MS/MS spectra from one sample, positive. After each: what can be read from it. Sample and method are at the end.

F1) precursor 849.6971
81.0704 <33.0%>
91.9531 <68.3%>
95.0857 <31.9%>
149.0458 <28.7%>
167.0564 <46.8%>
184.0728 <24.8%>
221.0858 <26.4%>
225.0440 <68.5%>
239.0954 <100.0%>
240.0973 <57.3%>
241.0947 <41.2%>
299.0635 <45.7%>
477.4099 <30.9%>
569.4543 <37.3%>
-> Tentative composition C53H94NaO6+. The call may need more than this one scan. (p = 0.63) The spectrum may be mixed. tR 16.2 min. Energy setting: 27.5.

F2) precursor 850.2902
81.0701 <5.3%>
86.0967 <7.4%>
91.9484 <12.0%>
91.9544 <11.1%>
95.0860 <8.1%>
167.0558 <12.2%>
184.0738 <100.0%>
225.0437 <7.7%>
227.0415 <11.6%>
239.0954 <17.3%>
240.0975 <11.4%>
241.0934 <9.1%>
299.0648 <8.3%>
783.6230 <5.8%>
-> Fragments with one fitting formula: 95.0860 C7H11+, 86.0967 C5H12N+, 81.0701 C6H9+. The spectrum may be mixed. tR 16.2 min. Energy setting: 27.5.

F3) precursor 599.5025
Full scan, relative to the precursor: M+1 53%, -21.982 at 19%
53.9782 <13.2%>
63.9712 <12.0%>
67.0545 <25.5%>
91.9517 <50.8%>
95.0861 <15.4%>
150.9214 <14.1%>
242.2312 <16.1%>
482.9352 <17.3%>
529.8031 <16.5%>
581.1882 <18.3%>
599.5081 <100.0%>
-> Fragments with one fitting formula: 95.0861 C7H11+, 67.0545 C5H7+. tR 16.2 min. Energy setting: 27.5.

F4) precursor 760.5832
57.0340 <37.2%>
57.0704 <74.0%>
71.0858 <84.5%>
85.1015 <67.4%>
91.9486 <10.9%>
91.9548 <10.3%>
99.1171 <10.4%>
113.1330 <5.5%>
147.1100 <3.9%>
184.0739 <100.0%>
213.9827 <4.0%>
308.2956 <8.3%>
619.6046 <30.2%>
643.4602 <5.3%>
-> Probably PC 34:1, C42H82NO8P, as [M+H]+. (p = 0.83) The spectrum may be mixed. tR 16.5 min. Energy setting: 27.5.

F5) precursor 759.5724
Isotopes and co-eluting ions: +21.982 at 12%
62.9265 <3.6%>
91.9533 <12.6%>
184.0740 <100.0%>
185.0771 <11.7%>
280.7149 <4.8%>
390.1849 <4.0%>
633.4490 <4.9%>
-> Lipid PC 34:2 (C42H80NO8P, [M+H]+); chains and positions are not fixed. What was isolated is the M+1 isotope of that ion. (p = 0.93). tR 16.5 min. Energy setting: 27.5.

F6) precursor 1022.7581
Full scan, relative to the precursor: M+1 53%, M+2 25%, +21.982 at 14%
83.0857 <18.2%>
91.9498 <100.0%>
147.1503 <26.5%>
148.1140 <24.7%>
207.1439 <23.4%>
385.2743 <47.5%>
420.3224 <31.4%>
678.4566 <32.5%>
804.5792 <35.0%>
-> Fragments with one fitting formula: 147.1503 C7H19N2O+, 83.0857 C6H11+. tR 16.6 min. Energy setting: 27.5.

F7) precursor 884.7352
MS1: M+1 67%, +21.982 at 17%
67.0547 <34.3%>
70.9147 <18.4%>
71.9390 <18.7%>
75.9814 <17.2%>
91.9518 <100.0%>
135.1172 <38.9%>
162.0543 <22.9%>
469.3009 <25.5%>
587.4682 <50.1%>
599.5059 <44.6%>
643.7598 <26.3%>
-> Fragments with one fitting formula: 135.1172 C10H15+, 67.0547 C5H7+. tR 16.7 min. Energy setting: 27.5.

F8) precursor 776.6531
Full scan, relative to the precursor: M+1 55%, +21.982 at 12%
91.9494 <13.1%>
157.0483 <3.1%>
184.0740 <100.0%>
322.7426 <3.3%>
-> C44H91NO7P+; most likely C44H90NO7P as [M+H]+. No structure assigned. (p = 0.81). tR 16.7 min. Energy setting: 27.5.

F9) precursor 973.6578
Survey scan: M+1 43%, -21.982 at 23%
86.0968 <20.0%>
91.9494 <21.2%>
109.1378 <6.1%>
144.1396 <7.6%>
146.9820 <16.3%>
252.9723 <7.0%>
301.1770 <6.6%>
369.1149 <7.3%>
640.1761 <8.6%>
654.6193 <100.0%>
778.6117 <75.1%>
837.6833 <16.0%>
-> Fragments with one fitting formula: 144.1396 C8H18NO+, 86.0968 C5H12N+. Often a marker: 86.0968 (leucine or isoleucine immonium); isomers are possible. tR 16.7 min. Energy setting: 27.5.

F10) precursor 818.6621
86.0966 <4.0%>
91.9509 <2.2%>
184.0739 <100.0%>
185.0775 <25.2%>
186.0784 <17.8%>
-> C46H93NO8P+; most likely C46H92NO8P as [M+H]+. No structure assigned. Class: Glycerophospholipids. A better scan would help confirm this. (p = 0.93) The spectrum may be mixed. tR 16.8 min. Energy setting: 27.5.

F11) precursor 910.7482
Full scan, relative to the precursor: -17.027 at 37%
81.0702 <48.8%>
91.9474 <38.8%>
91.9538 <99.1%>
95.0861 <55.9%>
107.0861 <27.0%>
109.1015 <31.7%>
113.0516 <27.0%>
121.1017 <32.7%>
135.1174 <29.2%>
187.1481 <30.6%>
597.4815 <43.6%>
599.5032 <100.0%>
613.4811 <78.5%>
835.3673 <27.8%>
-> Tentative composition C57H100NO7+. The call may need more than this one scan. (p = 0.72). tR 16.8 min. Energy setting: 27.5.

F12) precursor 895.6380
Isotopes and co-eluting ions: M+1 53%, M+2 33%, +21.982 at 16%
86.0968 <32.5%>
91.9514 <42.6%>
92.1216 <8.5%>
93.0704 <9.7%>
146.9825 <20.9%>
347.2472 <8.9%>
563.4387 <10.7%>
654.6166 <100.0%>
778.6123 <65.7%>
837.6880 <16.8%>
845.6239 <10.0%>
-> Fragments with one fitting formula: 93.0704 C7H9+, 86.0968 C5H12N+. Often a marker: 86.0968 (leucine or isoleucine immonium); isomers are possible. tR 16.8 min. Energy setting: 27.5.

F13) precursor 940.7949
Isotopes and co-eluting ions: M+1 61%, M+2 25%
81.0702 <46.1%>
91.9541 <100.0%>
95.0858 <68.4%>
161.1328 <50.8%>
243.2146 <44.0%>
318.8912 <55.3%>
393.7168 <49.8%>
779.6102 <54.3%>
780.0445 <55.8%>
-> Fragments: 161.1328 C12H17+, 95.0858 C7H11+. Tentative composition C59H106NO7+. Much of the strong signal is not assigned to this ion. tR 16.8 min. Energy setting: 27.5.

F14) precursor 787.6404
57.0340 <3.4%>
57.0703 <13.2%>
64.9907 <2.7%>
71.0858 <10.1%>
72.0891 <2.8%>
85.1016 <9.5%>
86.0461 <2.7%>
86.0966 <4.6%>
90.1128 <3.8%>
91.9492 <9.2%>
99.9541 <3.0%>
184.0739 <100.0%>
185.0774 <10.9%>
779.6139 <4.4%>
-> Lipid PE O-40:2 (C45H88NO7P, [M+H]+); chains and positions are not fixed. What was isolated is the M+1 isotope of that ion. (p = 0.90) The spectrum may be mixed. tR 16.9 min. Energy setting: 27.5.

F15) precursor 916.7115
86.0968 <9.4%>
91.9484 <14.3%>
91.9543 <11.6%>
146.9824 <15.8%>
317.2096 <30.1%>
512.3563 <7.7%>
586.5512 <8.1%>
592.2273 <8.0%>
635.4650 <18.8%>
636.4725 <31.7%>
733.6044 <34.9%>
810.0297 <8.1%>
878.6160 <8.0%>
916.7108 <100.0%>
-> Fragments with one fitting formula: 86.0968 C5H12N+. Often a marker: 86.0968 (leucine or isoleucine immonium); isomers are possible. tR 17.0 min. Energy setting: 27.5.

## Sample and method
Species: Mus musculus
MS platform: Thermo Q Exactive Orbitrap
Medium: control diet
Treatment: dimethyl fumarate
Material: blood plasma
Sample: diet: ctrl; chromatography: Reversed phase; Thermo Acclaim C30 (150 x 2.1mm,3um); sample source: Plasma
Data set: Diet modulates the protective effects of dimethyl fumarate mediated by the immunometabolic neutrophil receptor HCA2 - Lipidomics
